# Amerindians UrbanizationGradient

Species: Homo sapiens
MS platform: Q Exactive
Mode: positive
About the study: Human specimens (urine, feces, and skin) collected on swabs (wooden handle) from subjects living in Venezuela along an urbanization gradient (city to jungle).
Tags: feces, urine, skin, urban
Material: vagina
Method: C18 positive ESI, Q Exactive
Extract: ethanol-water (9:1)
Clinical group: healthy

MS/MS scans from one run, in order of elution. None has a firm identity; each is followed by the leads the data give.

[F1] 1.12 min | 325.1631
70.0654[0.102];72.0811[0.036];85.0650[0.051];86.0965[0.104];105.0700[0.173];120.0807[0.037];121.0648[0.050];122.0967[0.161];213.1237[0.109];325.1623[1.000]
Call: Fragments with one fitting formula: 122.0967 C8H12N+, 120.0807 C8H10N+, 105.0700 C8H9+, 86.0965 C5H12N+, 85.0650 C5H9O+, 72.0811 C4H10N+, 70.0654 C4H8N+. Possible markers: 120.0807 (phenylalanine immonium), 86.0965 (leucine or isoleucine immonium), 70.0654 (proline immonium).

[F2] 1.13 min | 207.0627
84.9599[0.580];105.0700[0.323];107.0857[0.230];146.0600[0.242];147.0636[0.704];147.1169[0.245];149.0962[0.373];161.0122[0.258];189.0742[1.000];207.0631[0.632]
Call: The ion is C9H12NaO4+. Another ion of the same compound would help confirm this. Much of the strong signal is not assigned to this ion.

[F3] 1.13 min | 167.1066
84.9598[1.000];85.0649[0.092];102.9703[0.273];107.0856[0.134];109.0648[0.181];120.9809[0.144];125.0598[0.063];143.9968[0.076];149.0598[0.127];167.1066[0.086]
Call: Ion C10H15O2+, likely [M+H]+ of C10H14O2; structure open. Much of the strong signal is not assigned to this ion.

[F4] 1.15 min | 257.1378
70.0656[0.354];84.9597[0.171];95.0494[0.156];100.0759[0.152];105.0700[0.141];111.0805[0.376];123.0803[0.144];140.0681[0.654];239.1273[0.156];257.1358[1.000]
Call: Precursor loses H2O to 239.1273, C6H10O4 to 111.0805. Fragments with one fitting formula: 105.0700 C8H9+, 100.0759 C5H10NO+, 95.0494 C6H7O+, 70.0656 C4H8N+. Possible markers: 70.0656 (proline immonium).

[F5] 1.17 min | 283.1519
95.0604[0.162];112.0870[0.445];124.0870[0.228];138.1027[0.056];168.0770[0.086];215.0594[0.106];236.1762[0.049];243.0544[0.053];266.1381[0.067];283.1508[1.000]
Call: Ion formula probably C13H24NaO5+. A better scan would help confirm this.

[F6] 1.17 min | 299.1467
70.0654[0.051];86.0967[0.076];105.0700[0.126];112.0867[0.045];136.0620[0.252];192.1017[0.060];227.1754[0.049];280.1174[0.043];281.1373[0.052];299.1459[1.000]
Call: Precursor loses H2O to 281.1373. Formula candidates: C11H19N6O4+ (82% of fragment height). Top candidate: [M+H]+ of C11H18N6O4. If C11H19N6O4+: peaks explained: 281.1373 C11H17N6O3+, 136.0620 C5H6N5+, 112.0867 C5H10N3+, 86.0967 C5H12N+, 70.0654 C4H8N+.

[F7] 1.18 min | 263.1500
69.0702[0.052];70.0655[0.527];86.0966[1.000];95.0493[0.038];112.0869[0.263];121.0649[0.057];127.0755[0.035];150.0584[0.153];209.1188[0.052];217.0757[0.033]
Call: Fragments with one fitting formula: 86.0966 C5H12N+, 70.0655 C4H8N+, 69.0702 C5H9+. Possible markers: 86.0966 (leucine or isoleucine immonium), 70.0655 (proline immonium). Formula candidates: C13H19N4O2+ (71% of fragment height).

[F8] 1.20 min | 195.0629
72.0811[0.134];105.0700[1.000];106.0731[0.153];107.0856[0.220];135.0441[0.261] [C8H7O2+ (loss of H5NaO2)];135.0806[0.133];148.1119[0.153];149.0965[0.196];177.0907[0.182];195.0631[0.363] [precursor]
Call: Ion formula probably C8H12NaO4+. A better scan would help confirm this. Confidence 0.77.

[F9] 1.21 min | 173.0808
81.0701[0.462] [C6H9+ (loss of C2H4O4)];97.0649[0.240] [C6H9O+ (loss of C2H4O3)];109.0649[0.770] [C7H9O+ (loss of CH2O2 + H2O)];111.0442[0.299] [C6H7O2+ (loss of C2H6O2)];122.0192[0.230];127.0754[0.399] [C7H11O2+ (loss of CH2O2)];137.0598[1.000] [C8H9O2+ (loss of 2 H2O)];150.0144[0.395];155.0704[0.205] [C8H11O3+ (loss of H2O)];155.1067[0.188]
Call: Ion C8H13O4+, likely [M+H]+ of C8H12O4; structure open. Confidence 0.79.

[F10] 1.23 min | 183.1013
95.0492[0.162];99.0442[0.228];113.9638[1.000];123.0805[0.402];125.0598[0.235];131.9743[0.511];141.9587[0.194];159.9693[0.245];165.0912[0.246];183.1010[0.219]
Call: Ion C10H15O3+, likely [M+H]+ of C10H14O3; structure open.

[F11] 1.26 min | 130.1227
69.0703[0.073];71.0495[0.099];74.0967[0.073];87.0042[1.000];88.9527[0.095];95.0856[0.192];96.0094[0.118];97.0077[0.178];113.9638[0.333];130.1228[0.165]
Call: The ion is C7H16NO+. Much of the strong signal is not assigned to this ion.

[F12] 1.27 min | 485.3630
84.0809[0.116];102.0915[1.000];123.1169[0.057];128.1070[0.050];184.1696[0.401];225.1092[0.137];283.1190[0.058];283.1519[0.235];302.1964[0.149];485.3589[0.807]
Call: Fragments with one fitting formula: 123.1169 C9H15+, 84.0809 C5H10N+.

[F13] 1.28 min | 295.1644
69.0703[0.038];84.0445[0.048] [C4H6NO+];86.0966[1.000] [C5H12N+];120.0808[0.123] [C8H10N+];136.0759[0.053] [C8H10NO+];165.0545[0.042] [C9H9O3+];166.0862[0.103] [C9H12NO2+];182.0813[0.091] [C9H12NO3+];231.1132[0.060] [C13H15N2O2+ (loss of C2H8O2)];277.1179[0.044]
Call: Tentatively H-Leu-Tyr-OH, CC(C)CC(N)C(=O)NC(Cc1ccc(O)cc1)C(=O)O or a related isomer (C15H22N2O4, [M+H]+). Likely class: Carboxylic acids and derivatives. Confidence 0.56.
Chance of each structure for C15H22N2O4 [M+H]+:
H-Leu-Tyr-OH, CC(C)CC(N)C(=O)NC(Cc1ccc(O)cc1)C(=O)O 0.56
Ile-Tyr, CCC(C)C(N)C(=O)NC(Cc1ccc(O)cc1)C(=O)O 0.11
not listed 0.33

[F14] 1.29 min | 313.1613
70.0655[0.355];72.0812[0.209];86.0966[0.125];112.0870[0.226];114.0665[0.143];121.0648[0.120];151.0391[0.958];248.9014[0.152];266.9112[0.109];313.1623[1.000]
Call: Fragments with one fitting formula: 86.0966 C5H12N+, 72.0812 C4H10N+, 70.0655 C4H8N+. Possible markers: 70.0655 (proline immonium).

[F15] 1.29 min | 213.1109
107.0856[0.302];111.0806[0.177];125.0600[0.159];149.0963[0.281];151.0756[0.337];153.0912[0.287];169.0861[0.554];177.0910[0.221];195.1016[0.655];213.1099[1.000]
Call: Precursor loses H2O to 195.1016, 2 H2O to 177.0910, C2H4O2 to 153.0912, CH2O2 + H2O to 149.0963. Formula candidates: C11H17O4+ (92% of fragment height). If C11H17O4+: peaks explained: 195.1016 C11H15O3+, 177.0910 C11H13O2+, 169.0861 C9H13O3+, 153.0912 C9H13O2+, 151.0756 C9H11O2+, 149.0963 C10H13O+, 125.0600 C7H9O2+, 111.0806 C7H11O+, 107.0856 C8H11+.

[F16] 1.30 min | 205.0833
105.0698[0.084] [C8H9+];123.0802[0.085];146.0601[0.130];147.0417[0.914] [C7H8NaO2+ (loss of C3H6O)];151.0756[0.135] [C9H11O2+ (loss of CH3NaO)];163.9402[0.119];169.0863[0.226] [C9H13O3+ (loss of CHNa)];181.9508[0.064];188.0708[0.176];205.0836[1.000] [precursor]
Call: Ion formula probably C10H14NaO3+. Confidence 0.78.

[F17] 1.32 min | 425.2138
70.0654[0.029];86.0966[0.031];136.0762[0.038];140.0685[0.058];148.1125[0.064];223.0934[0.286] [C10H16NaO4+];223.1421[0.169];224.1450[0.073];225.1099[1.000] [C10H18NaO4+];226.1127[0.030]
Call: Ion C20H34NaO8+, likely [M+Na]+ of C20H34O8; structure open. A better scan would help confirm this. Confidence 0.75.

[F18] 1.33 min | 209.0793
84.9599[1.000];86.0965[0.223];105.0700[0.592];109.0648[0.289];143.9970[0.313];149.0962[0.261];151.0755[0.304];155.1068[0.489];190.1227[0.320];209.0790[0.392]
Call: Fragments with one fitting formula: 105.0700 C8H9+.

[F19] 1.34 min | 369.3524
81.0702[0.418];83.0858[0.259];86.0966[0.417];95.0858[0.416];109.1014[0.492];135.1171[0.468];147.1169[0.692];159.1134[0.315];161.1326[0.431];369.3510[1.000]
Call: Fragments with one fitting formula: 161.1326 C12H17+, 147.1169 C11H15+, 135.1171 C10H15+, 109.1014 C8H13+, 95.0858 C7H11+, 86.0966 C5H12N+, 83.0858 C6H11+, 81.0702 C6H9+. Possible markers: 86.0966 (leucine or isoleucine immonium).

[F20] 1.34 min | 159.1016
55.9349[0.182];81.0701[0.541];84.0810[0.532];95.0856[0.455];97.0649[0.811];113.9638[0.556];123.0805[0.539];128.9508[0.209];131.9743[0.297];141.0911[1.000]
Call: Precursor loses H2O to 141.0911, CH2O2 + H2O to 95.0856. Fragments with one fitting formula: 95.0856 C7H11+, 84.0810 C5H10N+, 81.0701 C6H9+. Possible markers: 84.0810 (lysine or pipecolate immonium).

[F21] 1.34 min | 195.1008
72.0812[0.195];105.0700[1.000] [C8H9+ (loss of C3H6O3)];107.0856[0.356] [C8H11+ (loss of C3H4O3)];121.1013[0.224];131.0856[0.192] [C10H11+ (loss of CH2O2 + H2O)];135.0442[0.341] [C8H7O2+ (loss of C3H8O)];135.0805[0.257] [C9H11O+ (loss of C2H4O2)];149.0963[0.394] [C10H13O+ (loss of CH2O2)];177.0911[0.238] [C11H13O2+ (loss of H2O)];195.1009[0.742] [precursor]
Call: Ion C11H15O3+, likely [M+H]+ of C11H14O3; structure open. Confidence 0.80.

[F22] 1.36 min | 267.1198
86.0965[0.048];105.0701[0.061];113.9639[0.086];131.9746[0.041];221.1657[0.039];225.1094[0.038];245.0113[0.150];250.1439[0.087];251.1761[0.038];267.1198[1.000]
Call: Precursor loses C2H2O to 225.1094. Fragments with one fitting formula: 105.0701 C8H9+, 86.0965 C5H12N+. Possible markers: 86.0965 (leucine or isoleucine immonium).

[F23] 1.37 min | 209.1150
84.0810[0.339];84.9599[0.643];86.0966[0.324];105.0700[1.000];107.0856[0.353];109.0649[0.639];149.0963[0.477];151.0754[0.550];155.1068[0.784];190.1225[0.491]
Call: Fragments with one fitting formula: 86.0966 C5H12N+, 84.0810 C5H10N+. Possible markers: 86.0966 (leucine or isoleucine immonium), 84.0810 (lysine or pipecolate immonium).

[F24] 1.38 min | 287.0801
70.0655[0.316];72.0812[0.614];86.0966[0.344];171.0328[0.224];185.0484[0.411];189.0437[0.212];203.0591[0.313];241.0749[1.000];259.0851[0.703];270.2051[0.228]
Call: Precursor loses CO to 259.0851, CH2O2 to 241.0749. Fragments with one fitting formula: 86.0966 C5H12N+, 72.0812 C4H10N+, 70.0655 C4H8N+. Possible markers: 86.0966 (leucine or isoleucine immonium), 70.0655 (proline immonium). Formula candidates: C12H16ClN2O4+ (92% of fragment height); C10H15N4O4S+ (93% of fragment height).

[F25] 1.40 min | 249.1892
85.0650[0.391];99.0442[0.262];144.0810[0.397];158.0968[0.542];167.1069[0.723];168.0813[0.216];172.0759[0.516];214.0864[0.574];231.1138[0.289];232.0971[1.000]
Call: Unassigned.

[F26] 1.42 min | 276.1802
84.0810[1.000] [C5H10N+];86.0966[0.345] [C5H12N+];121.0645[0.403] [C8H9O+];130.0865[0.628] [C6H12NO2+];159.0917[0.282];161.0598[0.252];230.1386[0.820] [C11H20NO4+ (loss of C2H6O)];235.0941[0.245];241.1074[0.470];253.0187[0.254]
Call: Ion C13H26NO5+, likely [M+H]+ of C13H25NO5; structure open. A better scan would help confirm this. Confidence 0.74.

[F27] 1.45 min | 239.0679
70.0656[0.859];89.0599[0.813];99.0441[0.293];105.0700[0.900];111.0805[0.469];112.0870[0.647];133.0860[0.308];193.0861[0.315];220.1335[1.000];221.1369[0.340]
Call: Fragments with one fitting formula: 105.0700 C8H9+, 89.0599 C4H9O2+, 70.0656 C4H8N+. Possible markers: 89.0599 (polyethylene glycol unit), 70.0656 (proline immonium).

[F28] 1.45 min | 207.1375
84.9599[1.000];102.9703[0.194];105.0700[0.179] [C8H9+];125.9865[0.158];137.0599[0.320] [C8H9O2+ (loss of C5H10)];143.9969[0.463];149.0963[0.741] [C10H13O+ (loss of C3H6O)];161.0124[0.218];166.9860[0.154];207.1354[0.370]
Call: The ion is C13H19O2+. Confidence 1.00.

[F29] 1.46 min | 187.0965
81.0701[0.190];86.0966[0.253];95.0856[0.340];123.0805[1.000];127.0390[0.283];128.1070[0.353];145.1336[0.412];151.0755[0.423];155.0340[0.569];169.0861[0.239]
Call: Precursor loses H2O to 169.0861, 2 H2O to 151.0755. Fragments with one fitting formula: 95.0856 C7H11+, 81.0701 C6H9+.

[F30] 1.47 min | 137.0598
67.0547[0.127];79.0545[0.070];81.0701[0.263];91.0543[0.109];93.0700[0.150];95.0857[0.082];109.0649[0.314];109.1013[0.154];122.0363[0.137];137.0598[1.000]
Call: Precursor loses CO to 109.0649, CO2 to 93.0700, CH2O2 to 91.0543. Fragments with one fitting formula: 93.0700 C7H9+, 91.0543 C7H7+, 81.0701 C6H9+, 79.0545 C6H7+, 67.0547 C5H7+. Possible markers: 91.0543 (benzyl or tropylium).

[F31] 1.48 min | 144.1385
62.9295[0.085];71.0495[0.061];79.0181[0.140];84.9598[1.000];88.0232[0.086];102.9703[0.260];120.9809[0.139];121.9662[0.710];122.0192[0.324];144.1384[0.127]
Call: The ion is C8H18NO+. Much of the strong signal is not assigned to this ion.

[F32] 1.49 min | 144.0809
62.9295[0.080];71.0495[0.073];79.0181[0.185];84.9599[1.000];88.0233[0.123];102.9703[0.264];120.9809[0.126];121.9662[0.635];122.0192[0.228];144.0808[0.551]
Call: Ion formula probably C10H10N+. A better scan would help confirm this. Much of the strong signal is not assigned to this ion.

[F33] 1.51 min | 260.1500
86.0966[0.170] [C5H12N+];88.0394[1.000] [C3H6NO2+];97.0648[0.136] [C6H9O+];99.0442[0.147] [C5H7O2+];109.1012[0.151] [C8H13+];121.0649[0.332] [C8H9O+];143.1069[0.147] [C8H15O2+];154.1227[0.462] [C9H16NO+];172.1333[0.754] [C9H18NO2+ (loss of C3H4O3)];207.1019[0.187] [C12H15O3+ (loss of 2 H2O + NH3)]
Call: Ion C12H22NO5+, likely [M+H]+ of C12H21NO5; structure open. A better scan would help confirm this. Confidence 0.70.

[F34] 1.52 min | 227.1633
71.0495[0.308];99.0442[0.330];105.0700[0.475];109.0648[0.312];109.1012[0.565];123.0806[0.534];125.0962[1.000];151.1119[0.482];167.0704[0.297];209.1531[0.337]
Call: Precursor loses H2O to 209.1531. Fragments with one fitting formula: 109.1012 C8H13+, 71.0495 C4H7O+.
